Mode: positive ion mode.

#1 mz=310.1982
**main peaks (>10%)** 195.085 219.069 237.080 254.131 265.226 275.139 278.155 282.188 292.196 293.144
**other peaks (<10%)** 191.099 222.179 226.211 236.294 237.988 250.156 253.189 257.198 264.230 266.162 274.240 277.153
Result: Ion formula probably C17H28NO4+. This scan alone may not settle the call. Some main peaks are unassigned, so the spectrum may be mixed. Elutes at 11.7 min.

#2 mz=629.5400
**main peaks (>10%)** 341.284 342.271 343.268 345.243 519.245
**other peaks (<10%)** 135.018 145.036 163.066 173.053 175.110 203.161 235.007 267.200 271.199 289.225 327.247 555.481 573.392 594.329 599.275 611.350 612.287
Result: Ion formula probably C34H74N2NaO6+. This ion alone may not settle the call. Elutes at 11.8 min.

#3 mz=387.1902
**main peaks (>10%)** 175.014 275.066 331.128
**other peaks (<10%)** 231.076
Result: Tentative formulas, best first: C19H32O6P+, score 0.44. Losses from the precursor: C4H8 to 331.128. Elutes at 11.3 min.

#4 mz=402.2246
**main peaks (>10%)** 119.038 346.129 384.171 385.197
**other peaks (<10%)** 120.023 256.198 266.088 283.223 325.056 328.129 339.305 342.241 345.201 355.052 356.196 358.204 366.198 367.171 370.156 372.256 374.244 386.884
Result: Ion formula probably C23H32NO5+. This scan alone may not settle the call. Elutes at 11.4 min.

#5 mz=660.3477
**main peaks (>10%)** 173.058 [C11H9O2+] 493.262 [C26H39NO8+•] 625.322 643.331
**other peaks (<10%)** 191.072 457.232 475.275 624.502 642.422
Result: Ion formula C39H50NO8+; adduct and structure open. Class: Benzene and substituted derivatives. This scan alone may not settle the call. Elutes at 11.7 min.

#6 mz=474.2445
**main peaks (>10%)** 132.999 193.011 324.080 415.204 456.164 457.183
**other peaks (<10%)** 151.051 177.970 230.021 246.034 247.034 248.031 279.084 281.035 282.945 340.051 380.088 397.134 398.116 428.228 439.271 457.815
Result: Ion formula probably C26H36NO7+. This scan alone may not settle the call. Some main peaks are unassigned, so the spectrum may be mixed. Elutes at 11.4 min.

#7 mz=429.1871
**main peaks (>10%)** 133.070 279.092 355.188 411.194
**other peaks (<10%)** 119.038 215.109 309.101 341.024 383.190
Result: Ion formula probably C24H29O7+. This scan alone may not settle the call. Some main peaks are unassigned, so the spectrum may be mixed. Elutes at 11.6 min.

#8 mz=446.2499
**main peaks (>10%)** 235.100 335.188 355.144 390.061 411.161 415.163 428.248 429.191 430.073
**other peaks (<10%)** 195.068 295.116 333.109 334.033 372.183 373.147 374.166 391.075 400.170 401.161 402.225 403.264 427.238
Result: Ion formula probably C25H36NO6+. This scan alone may not settle the call. Some main peaks are unassigned, so the spectrum may be mixed. Elutes at 11.9 min.

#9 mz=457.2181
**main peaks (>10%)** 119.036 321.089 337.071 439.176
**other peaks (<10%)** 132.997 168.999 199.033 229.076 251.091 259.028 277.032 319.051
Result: Ion formula probably C26H33O7+. This ion alone may not settle the call. Some main peaks are unassigned, so the spectrum may be mixed. Elutes at 11.4 min.

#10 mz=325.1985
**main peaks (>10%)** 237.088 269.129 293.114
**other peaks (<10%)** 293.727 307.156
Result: Ion formula probably C18H29O5+. This scan alone may not settle the call. Some main peaks are unassigned, so the spectrum may be mixed. Elutes at 11.8 min.

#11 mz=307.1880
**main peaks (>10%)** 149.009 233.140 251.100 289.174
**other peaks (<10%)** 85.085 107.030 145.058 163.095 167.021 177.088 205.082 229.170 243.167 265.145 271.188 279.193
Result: Ion formula C18H27O4+; adduct and structure open. This scan alone may not settle the call. Some main peaks are unassigned, so the spectrum may be mixed. Elutes at 12.0 min.

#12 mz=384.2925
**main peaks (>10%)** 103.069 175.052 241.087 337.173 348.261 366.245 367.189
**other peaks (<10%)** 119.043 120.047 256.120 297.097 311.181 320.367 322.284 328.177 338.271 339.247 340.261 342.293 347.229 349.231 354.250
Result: Ion formula C18H42NO7+; adduct and structure open. This scan alone may not settle the call. Some main peaks are unassigned, so the spectrum may be mixed. Elutes at 11.6 min.

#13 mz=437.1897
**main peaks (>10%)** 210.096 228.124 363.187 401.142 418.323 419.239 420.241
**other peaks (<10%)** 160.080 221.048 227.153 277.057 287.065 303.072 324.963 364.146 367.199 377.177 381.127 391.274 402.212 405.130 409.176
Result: Ion formula probably C24H30NaO6+. This scan alone may not settle the call. Some main peaks are unassigned, so the spectrum may be mixed. Elutes at 11.8 min.

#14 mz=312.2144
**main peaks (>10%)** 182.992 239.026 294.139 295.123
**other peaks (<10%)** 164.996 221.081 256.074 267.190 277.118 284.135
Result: Ion formula probably C17H30NO4+. This scan alone may not settle the call. Some main peaks are unassigned, so the spectrum may be mixed. Elutes at 11.5 min.

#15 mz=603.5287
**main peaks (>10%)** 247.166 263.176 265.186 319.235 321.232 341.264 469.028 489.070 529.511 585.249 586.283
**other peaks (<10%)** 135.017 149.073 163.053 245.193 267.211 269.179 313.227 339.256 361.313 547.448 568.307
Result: Ion formula C39H71O4+; adduct and structure open. This scan alone may not settle the call. Some main peaks are unassigned, so the spectrum may be mixed. Elutes at 10.9 min.

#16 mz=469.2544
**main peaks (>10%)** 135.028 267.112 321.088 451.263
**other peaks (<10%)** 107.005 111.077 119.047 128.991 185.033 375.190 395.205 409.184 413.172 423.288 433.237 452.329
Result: Ion formula probably C28H37O6+. This scan alone may not settle the call. Some main peaks are unassigned, so the spectrum may be mixed. Elutes at 12.1 min.

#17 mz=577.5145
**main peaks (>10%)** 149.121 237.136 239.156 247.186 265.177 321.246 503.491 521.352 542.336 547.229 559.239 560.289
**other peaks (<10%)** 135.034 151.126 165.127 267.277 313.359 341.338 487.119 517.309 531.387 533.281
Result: Ion formula probably C37H69O4+. This scan alone may not settle the call. Elutes at 11.6 min.

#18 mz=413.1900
**main peaks (>10%)** 119.085 [C9H11+] 129.054 [C6H9O3+] 133.064 [C9H9O+] 135.079 [C9H11O+]
**other peaks (<10%)** 95.048 107.085 [C8H11+] 111.043 [C6H7O2+] 112.047 134.067 151.074 [C9H11O2+] 199.110 277.179 395.240
Result: Ion formula probably C22H30NaO6+. This scan alone may not settle the call. Elutes at 11.2 min.

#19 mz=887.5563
**main peaks (>10%)** 282.950 605.557 [C36H78O4P+] 627.531 [C41H71O4+] 645.522
**other peaks (<10%)** 265.038 341.377 623.475 628.489 852.571 869.644
Result: Ion formula probably C47H84O13P+. Elutes at 11.6 min.

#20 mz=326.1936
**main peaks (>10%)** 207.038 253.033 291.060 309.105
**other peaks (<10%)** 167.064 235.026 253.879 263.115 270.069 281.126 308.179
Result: Ion formula C17H28NO5+; adduct and structure open. This scan alone may not settle the call. Some main peaks are unassigned, so the spectrum may be mixed. Elutes at 11.3 min.

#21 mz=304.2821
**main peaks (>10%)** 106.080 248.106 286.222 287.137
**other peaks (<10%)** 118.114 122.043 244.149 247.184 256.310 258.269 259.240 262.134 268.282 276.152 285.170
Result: Ion formula probably C17H38NO3+. This scan alone may not settle the call. Some main peaks are unassigned, so the spectrum may be mixed. Elutes at 11.9 min.

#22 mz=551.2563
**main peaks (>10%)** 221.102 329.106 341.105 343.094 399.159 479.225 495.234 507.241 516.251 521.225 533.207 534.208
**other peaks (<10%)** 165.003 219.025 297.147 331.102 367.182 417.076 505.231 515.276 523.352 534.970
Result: Ion formula probably C30H40NaO8+. This scan alone may not settle the call. Elutes at 11.3 min.

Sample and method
Organism or sample type: Homo sapiens
Mass spectrometer: LTQ Orbitrap Velos
Preparation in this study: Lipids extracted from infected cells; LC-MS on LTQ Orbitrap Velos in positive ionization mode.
Run details: material: cells; treatment: mock infection; dose: MOI 5; strain: 2B4; time: 36 h post-infection; method: lipidomics, positive ionization, LTQ Orbitrap Velos
Project: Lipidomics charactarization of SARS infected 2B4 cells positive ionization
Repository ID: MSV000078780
